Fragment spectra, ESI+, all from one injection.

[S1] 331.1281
mass=331.1286 y=100 assignment=C15H24O6P+ precursor; mass=175.0146 y=78 assignment=C6H8O4P+; mass=275.0666 y=24 assignment=C11H16O6P+;
mass=231.0768 y=22 assignment=C10H16O4P+; mass=101.0593 y=8 assignment=C5H9O2+; mass=227.0457 y=7 assignment=C10H12O4P+;
mass=181.0251 y=2
Identity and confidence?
Tentative composition C15H24O6P+. Elutes at 11.3 min.
Candidates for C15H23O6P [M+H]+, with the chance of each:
  15% CCCCOP(=O)(OCC1(CO)COC1)Oc1ccccc1 (in silico)
  85% not listed

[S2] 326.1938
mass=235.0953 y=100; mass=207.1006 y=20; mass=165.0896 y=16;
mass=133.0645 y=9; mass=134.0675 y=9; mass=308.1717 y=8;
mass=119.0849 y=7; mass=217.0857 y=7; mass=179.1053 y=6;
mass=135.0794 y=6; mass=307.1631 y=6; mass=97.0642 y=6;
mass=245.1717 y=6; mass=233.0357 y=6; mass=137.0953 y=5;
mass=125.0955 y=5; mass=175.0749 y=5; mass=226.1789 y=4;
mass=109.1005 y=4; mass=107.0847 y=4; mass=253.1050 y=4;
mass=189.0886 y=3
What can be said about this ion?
The ion is C17H28NO5+. This scan alone may not settle the call. Elutes at 11.3 min.

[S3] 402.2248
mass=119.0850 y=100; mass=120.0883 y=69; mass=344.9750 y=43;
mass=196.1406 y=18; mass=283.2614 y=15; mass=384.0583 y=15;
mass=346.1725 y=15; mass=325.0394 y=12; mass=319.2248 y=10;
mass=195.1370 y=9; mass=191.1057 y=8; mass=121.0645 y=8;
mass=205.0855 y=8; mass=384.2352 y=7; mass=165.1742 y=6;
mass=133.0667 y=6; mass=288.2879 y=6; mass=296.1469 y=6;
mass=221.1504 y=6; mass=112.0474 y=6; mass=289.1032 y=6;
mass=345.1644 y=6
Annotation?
Ion C23H32NO5+, likely [M+NH4]+ of C23H28O5; structure open. Elutes at 11.4 min.

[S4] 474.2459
mass=133.0641 y=100 assignment=C9H9O+; mass=119.0850 y=19 assignment=C9H11+; mass=151.0747 y=16 assignment=C9H11O2+;
mass=150.0668 y=10; mass=193.0849 y=7 assignment=C11H13O3+; mass=135.0798 y=4;
mass=98.0358 y=3; mass=97.0281 y=2; mass=178.0492 y=2;
mass=107.0850 y=2
What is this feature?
Tentative composition C26H36NO7+. This scan alone may not settle the call. Elutes at 11.4 min.

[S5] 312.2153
mass=165.0538 y=100 assignment=C9H9O3+; mass=123.0436 y=38 assignment=C7H7O2+; mass=183.0648 y=25 assignment=C9H11O4+;
mass=284.9729 y=20; mass=267.1941 y=19 assignment=C16H27O3+; mass=294.1559 y=17;
mass=133.0634 y=14 assignment=C9H9O+; mass=165.1258 y=11 assignment=C11H17O+; mass=300.9660 y=11;
mass=91.8983 y=7; mass=186.1480 y=7 assignment=C10H20NO2+; mass=189.2049 y=6
What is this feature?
Ion C17H30NO4+, likely [M+NH4]+ of C17H26O4; structure open. Elutes at 11.4 min.

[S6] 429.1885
mass=133.0641 y=100 assignment=C9H9O+; mass=133.1005 y=70 assignment=C10H13+; mass=119.0850 y=65 assignment=C9H11+;
mass=355.1987 y=36; mass=215.1267 y=12 assignment=C11H19O4+; mass=359.0269 y=10;
mass=319.2222 y=9; mass=111.0436 y=7 assignment=C6H7O2+; mass=129.0540 y=5 assignment=C6H9O3+;
mass=285.1210 y=5; mass=341.0160 y=4; mass=98.9838 y=4;
mass=149.0443 y=3; mass=279.1218 y=2; mass=105.0695 y=2
Annotation?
Tentative composition C24H29O7+. Elutes at 11.6 min.

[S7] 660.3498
mass=135.0798 y=100 assignment=C9H11O+; mass=191.1058 y=62 assignment=C12H15O2+; mass=209.1163 y=50 assignment=C12H17O3+;
mass=173.0953 y=38 assignment=C12H13O+; mass=325.1785 y=16 assignment=C21H25O3+; mass=101.0593 y=7 assignment=C5H9O2+;
mass=107.0488 y=4 assignment=C7H7O+; mass=475.2447 y=4; mass=493.2495 y=4
Which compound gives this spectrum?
[M+NH4]+ of C39H46O8, probably CC(C)(c1ccc(OCC(O)CO)cc1)c1ccc(OCC(O)COc2ccc(C(C)(C)c3ccc(OCC4CO4)cc3)cc2)cc1. Elutes at 11.6 min.
Candidates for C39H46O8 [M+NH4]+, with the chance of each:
  76% CC(C)(c1ccc(OCC(O)CO)cc1)c1ccc(OCC(O)COc2ccc(C(C)(C)c3ccc(OCC4CO4)cc3)cc2)cc1
  24% not listed

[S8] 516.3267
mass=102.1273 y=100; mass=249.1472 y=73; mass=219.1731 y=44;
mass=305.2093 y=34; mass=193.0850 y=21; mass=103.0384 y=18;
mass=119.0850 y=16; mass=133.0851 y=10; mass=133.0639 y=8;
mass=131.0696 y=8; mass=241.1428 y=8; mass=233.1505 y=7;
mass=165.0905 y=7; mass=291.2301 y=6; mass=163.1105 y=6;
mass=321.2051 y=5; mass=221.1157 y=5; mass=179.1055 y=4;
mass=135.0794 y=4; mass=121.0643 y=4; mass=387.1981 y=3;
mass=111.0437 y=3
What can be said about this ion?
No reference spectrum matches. Tentative formulas, best first: C28H47NNaO6+ 0.15. Small ions: 165.0905 C10H13O2+, 133.0851 C6H13O3+, 131.0696 C6H11O3+, 119.0850 C9H11+, 103.0384 C4H7O3+, 102.1273 C6H16N+. Elutes at 11.7 min.

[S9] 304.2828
mass=304.2836 y=100 assignment=C17H38NO3+ precursor; mass=286.2730 y=37 assignment=C17H36NO2+; mass=106.0859 y=26 assignment=C4H12NO2+;
mass=256.2626 y=12 assignment=C16H34NO+; mass=118.0859 y=12 assignment=C5H12NO2+; mass=122.0808 y=5 assignment=C4H12NO3+;
mass=97.1009 y=4 assignment=C7H13+; mass=111.1164 y=2 assignment=C8H15+; mass=120.0652 y=2 assignment=C4H10NO3+;
mass=233.1498 y=1; mass=198.1929 y=1; mass=257.2660 y=1;
mass=221.1510 y=1; mass=286.2264 y=1
Annotation?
Tentatively N,N-bis(2-hydroxyethyl)tridecan-1-amine oxide, CCCCCCCCCCCCC[N+]([O-])(CCO)CCO or a related isomer (C17H37NO3, [M+H]+). Elutes at 11.7 min.
Candidates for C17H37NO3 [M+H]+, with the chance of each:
  68% N,N-bis(2-hydroxyethyl)tridecan-1-amine oxide, CCCCCCCCCCCCC[N+]([O-])(CCO)CCO
  32% not listed

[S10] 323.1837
mass=133.0641 y=100 assignment=C9H9O+; mass=163.1109 y=28 assignment=C11H15O+; mass=159.0797 y=17 assignment=C11H11O+;
mass=107.0487 y=15 assignment=C7H7O+; mass=252.1639 y=15; mass=305.1517 y=14;
mass=223.0956 y=14 assignment=C12H15O4+; mass=267.1202 y=13; mass=305.1898 y=11;
mass=281.1524 y=10; mass=161.0803 y=9 assignment=C7H13O4+; mass=251.1601 y=8;
mass=115.0385 y=7 assignment=C5H7O3+; mass=221.1505 y=7; mass=221.1158 y=7 assignment=C13H17O3+;
mass=151.0725 y=7; mass=255.1210 y=7 assignment=C13H19O5+; mass=111.0437 y=6 assignment=C6H7O2+;
mass=173.0952 y=6 assignment=C12H13O+; mass=149.0589 y=6 assignment=C9H9O2+; mass=291.1566 y=6;
mass=131.0850 y=6 assignment=C10H11+
Best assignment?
Tentative composition C18H27O5+. Elutes at 11.9 min.

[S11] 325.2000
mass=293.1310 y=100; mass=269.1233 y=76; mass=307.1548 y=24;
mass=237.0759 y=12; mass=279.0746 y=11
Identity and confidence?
Tentative composition C18H29O5+. This scan alone may not settle the call. Some main peaks are unassigned, so the spectrum may be mixed. Elutes at 11.9 min.

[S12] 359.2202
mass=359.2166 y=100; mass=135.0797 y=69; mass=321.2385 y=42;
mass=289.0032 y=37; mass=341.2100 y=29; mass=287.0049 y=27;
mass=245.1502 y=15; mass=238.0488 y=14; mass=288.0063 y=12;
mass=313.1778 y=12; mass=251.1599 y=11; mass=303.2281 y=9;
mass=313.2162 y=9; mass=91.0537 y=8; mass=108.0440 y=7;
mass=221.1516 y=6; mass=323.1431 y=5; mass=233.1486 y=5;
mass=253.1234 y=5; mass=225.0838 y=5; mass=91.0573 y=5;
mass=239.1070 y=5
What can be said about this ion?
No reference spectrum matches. No formula scored well. Mass differences fit H2O to 341.2100, CH2O2 to 313.2162, C2H6O to 313.1778. Small ions: 135.0797 C9H11O+, 108.0440 C6H6NO+, 91.0537 C7H7+. Elutes at 11.9 min.

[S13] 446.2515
mass=119.0850 y=100 assignment=C9H11+; mass=135.0797 y=36 assignment=C9H11O+; mass=335.1610 y=26;
mass=133.0641 y=20 assignment=C9H9O+; mass=266.0805 y=17; mass=149.0445 y=15 assignment=C5H9O5+;
mass=123.0440 y=13 assignment=C7H7O2+; mass=360.0300 y=13; mass=233.1504 y=10;
mass=342.0174 y=9; mass=107.0480 y=9 assignment=C7H7O+; mass=299.1274 y=9 assignment=C18H19O4+;
mass=121.0651 y=8 assignment=C8H9O+; mass=258.8814 y=7; mass=350.1323 y=7;
mass=90.0887 y=7; mass=418.1414 y=7; mass=118.9645 y=6;
mass=129.0539 y=6 assignment=C6H9O3+; mass=187.1086 y=6; mass=341.7122 y=6;
mass=118.1523 y=6
Annotation?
Tentative composition C25H36NO6+. Elutes at 12.0 min.

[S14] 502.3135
mass=221.1165 y=100 assignment=C13H17O3+; mass=121.0275 y=92 assignment=C7H5O2+; mass=119.0844 y=56 assignment=C9H11+;
mass=409.1012 y=41; mass=133.0854 y=38; mass=265.1392 y=22;
mass=175.1027 y=18; mass=365.1398 y=18; mass=302.2354 y=17;
mass=217.8194 y=17; mass=173.8049 y=17; mass=139.0169 y=16
Which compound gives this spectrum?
Tentative composition C29H44NO6+. Elutes at 12.0 min.

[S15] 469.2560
mass=135.0798 y=100 assignment=C9H11O+; mass=267.1367 y=60 assignment=C18H19O2+; mass=119.0850 y=25 assignment=C9H11+;
mass=321.1294 y=19; mass=133.0641 y=6 assignment=C9H9O+; mass=111.0435 y=5 assignment=C6H7O2+;
mass=107.0487 y=5 assignment=C7H7O+; mass=226.1791 y=4; mass=129.0540 y=3;
mass=173.0955 y=2; mass=469.2630 y=2; mass=233.1483 y=2
Identity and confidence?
Tentative composition C28H37O6+. This scan alone may not settle the call. Elutes at 12.1 min.

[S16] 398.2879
mass=119.0850 y=100 assignment=C9H11+; mass=120.0884 y=52; mass=133.0642 y=23 assignment=C9H9O+;
mass=134.0675 y=12; mass=213.0547 y=6; mass=352.1877 y=3;
mass=91.0506 y=2; mass=286.9314 y=2
Best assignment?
Tentative composition C22H40NO5+. This scan alone may not settle the call. Elutes at 12.1 min.

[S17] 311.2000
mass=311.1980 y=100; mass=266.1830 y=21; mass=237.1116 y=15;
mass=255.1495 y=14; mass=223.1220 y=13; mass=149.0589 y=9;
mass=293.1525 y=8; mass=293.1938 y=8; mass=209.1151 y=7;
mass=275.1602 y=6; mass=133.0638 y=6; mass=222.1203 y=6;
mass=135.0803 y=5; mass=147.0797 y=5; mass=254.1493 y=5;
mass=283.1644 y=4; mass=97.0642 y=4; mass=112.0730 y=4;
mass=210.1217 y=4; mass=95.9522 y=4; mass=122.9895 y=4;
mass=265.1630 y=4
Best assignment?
Tentative composition C21H27O2+. This scan alone may not settle the call. Elutes at 12.3 min.

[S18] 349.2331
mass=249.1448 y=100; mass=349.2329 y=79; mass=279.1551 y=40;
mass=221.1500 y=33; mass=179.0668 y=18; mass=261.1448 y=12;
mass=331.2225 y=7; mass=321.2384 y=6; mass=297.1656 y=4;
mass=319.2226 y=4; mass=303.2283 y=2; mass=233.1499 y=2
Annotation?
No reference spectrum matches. Tentative formulas, best first: C19H34NaO4+ 0.40. Elutes at 12.4 min.

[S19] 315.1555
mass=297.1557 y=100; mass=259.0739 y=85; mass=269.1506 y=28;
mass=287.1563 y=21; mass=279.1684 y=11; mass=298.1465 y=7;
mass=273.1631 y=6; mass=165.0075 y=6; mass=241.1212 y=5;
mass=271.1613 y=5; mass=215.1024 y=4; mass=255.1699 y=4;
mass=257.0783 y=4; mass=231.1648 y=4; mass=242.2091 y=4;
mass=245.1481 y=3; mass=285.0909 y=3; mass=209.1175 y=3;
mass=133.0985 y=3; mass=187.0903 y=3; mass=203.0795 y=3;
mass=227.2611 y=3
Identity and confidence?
Tentative composition C17H24NaO4+. Another ion of the same compound would help confirm this. Some main peaks are unassigned, so the spectrum may be mixed. Elutes at 12.4 min.

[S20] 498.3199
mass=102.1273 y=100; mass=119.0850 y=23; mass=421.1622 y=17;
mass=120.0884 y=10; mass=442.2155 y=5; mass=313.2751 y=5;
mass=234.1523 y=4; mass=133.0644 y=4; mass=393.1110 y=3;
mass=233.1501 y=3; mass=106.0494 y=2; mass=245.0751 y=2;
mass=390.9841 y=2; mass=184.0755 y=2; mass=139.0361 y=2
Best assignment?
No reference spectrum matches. No formula scored well. Small ions: 119.0850 C9H11+, 102.1273 C6H16N+. Elutes at 12.6 min.

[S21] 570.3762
mass=135.0797 y=100 assignment=C9H11O+; mass=136.0833 y=31; mass=285.1468 y=13 assignment=C18H21O3+;
mass=286.1497 y=13; mass=326.1831 y=10; mass=325.1765 y=9;
mass=173.0947 y=7 assignment=C12H13O+; mass=107.0491 y=7 assignment=C7H7O+; mass=133.0640 y=5 assignment=C9H9O+;
mass=199.1585 y=4; mass=429.3353 y=4 assignment=C28H45O3+; mass=277.8527 y=4;
mass=199.1661 y=4; mass=140.8227 y=4
Annotation?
Tentative composition C34H52NO6+. Another ion of the same compound would help confirm this. Elutes at 12.7 min.

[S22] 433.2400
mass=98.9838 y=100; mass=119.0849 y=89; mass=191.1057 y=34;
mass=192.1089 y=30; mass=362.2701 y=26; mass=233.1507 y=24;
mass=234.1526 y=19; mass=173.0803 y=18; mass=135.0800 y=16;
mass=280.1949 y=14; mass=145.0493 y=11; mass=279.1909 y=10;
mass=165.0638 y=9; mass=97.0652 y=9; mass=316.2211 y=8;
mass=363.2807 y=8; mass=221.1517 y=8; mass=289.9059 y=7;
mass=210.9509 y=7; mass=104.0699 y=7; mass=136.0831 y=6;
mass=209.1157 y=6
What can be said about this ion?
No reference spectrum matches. No formula scored well. Small ions: 173.0803 C8H13O4+, 135.0800 C9H11O+, 119.0849 C9H11+, 104.0699 C4H10NO2+. Elutes at 12.7 min.

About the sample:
Organism: Homo sapiens
Mass spectrometer: LTQ Orbitrap Velos
Study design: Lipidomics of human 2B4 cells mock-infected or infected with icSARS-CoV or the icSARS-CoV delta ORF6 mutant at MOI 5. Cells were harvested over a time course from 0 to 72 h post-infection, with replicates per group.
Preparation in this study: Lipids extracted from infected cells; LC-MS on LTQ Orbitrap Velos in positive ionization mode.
Time: 24 h post-infection
Material: cells
Strain: 2B4
Dose: MOI 5
Method: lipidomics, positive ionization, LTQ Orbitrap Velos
Treatment: icSARS-CoV infection
Dataset: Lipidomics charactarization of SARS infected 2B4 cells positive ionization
Tags: proteomics
